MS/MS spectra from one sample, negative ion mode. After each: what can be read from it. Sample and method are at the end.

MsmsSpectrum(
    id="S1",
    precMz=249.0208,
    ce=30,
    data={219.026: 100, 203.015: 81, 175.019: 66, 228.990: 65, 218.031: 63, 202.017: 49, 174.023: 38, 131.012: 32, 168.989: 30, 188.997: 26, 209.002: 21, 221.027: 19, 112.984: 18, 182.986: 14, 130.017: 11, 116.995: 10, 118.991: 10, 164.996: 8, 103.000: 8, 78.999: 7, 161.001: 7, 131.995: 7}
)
Mass differences fit CH2O2 to 203.015, C2H2O3 to 175.019. Eluted at 10.8 min.

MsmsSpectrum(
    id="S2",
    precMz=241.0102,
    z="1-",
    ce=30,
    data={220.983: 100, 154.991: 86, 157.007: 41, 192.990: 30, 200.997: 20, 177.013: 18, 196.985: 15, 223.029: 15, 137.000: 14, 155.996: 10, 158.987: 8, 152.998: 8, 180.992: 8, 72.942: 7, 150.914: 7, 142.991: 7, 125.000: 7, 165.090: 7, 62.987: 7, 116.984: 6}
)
Ion C6H4F7O2-, likely [M-H]- of C6H5F7O2; structure open. Eluted at 10.8 min.

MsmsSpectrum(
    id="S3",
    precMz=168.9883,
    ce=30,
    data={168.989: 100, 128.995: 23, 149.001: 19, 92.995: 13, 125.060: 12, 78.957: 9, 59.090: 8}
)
Reads as inorganic or metal-containing ion. This scan alone may not settle the call. Confidence 0.78. Eluted at 10.6 min.

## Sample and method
Source: Homo sapiens
MS platform: Agilent 6545 QTOF
Preparation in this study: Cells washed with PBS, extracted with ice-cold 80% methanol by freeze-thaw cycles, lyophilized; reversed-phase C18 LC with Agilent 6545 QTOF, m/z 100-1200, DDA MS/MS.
Extract: 80% methanol
Genotype: KDM2B knockdown (shKDM2B)
Strain: MDA-MB-231
Material: breast cancer cells
Sample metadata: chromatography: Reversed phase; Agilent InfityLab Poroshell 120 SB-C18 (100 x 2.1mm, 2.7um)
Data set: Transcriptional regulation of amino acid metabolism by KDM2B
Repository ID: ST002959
